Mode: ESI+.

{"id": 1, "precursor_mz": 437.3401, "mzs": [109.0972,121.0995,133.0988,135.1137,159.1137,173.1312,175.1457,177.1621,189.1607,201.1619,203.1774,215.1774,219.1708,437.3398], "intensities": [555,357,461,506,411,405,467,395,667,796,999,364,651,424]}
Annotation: Composition C30H45O2+; not identified further. Some main peaks are unassigned, so the spectrum may be mixed. Retention 7.8 min.

{"id": 2, "precursor_mz": 463.2809, "mzs": [135.1193,138.0520,147.1165,149.1336,163.1434,167.0799,187.1463,205.1206,205.1964,245.0799,355.2228,356.2321,461.3160,463.2817], "intensities": [26,27,33,31,30,29,27,28,28,26,412,84,44,999], "ion": ["","","C11H15+","","","","","C11H18NaO2+","","C14H13O4+","C21H32NaO3+","C21H33NaO3+•","","C28H40NaO4+ (precursor)"]}
Annotation: Tentative composition C28H40NaO4+. Retention 7.7 min.
Structure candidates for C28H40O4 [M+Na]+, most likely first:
- 29% Jiangxienone, CC(C)C(C)C=CC(C)C1CCC2C(=CC(=O)OC3(C)CCC=CC3=O)C(=O)CCC21C
- 71% none of these

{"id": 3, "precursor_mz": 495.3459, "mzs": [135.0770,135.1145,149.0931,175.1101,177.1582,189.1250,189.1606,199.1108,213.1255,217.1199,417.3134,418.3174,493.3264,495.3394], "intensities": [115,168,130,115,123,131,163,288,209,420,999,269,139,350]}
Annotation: Composition C32H47O4+; not identified further. This scan alone may not settle the call. Retention 7.6 min.

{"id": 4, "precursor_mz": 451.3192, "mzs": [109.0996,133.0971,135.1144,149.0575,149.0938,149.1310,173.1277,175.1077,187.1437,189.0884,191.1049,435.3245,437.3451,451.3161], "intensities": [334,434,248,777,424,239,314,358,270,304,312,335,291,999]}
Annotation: No confident formula. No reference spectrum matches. Retention 7.7 min.

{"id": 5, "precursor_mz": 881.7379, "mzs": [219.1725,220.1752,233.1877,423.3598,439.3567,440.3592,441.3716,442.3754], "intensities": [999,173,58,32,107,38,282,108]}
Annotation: Tentative composition C60H97O4+. This spectrum alone may not be enough to confirm it. Retention 7.7 min.

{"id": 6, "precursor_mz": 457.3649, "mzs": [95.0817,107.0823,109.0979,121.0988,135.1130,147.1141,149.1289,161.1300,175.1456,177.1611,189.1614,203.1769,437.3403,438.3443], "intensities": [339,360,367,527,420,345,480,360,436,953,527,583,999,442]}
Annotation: Composition C30H49O3+; not identified further. This scan alone may not settle the call. Some main peaks are unassigned, so the spectrum may be mixed. Retention 7.7 min.

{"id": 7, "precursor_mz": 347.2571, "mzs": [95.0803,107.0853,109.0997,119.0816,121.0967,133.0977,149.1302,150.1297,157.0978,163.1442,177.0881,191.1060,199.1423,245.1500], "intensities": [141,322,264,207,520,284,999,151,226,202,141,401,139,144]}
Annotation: Composition C22H35O3+; not identified further. Some main peaks are unassigned, so the spectrum may be mixed. Retention 7.8 min.

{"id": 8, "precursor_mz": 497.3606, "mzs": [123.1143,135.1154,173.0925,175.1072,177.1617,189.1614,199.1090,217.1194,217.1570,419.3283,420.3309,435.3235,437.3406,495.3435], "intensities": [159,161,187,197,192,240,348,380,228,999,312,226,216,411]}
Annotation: Composition C32H49O4+; not identified further. This scan alone may not settle the call. Retention 7.8 min.

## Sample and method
Sample origin: Atta texana
MS platform: maXis
Setting: fungus garden layer D
Material: fungus garden
Method: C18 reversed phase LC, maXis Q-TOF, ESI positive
Extract: dichloromethane-methanol (2:1)
Study: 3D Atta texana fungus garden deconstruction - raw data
Keywords: Atta texana, Fungus-growing Atta texana
MassIVE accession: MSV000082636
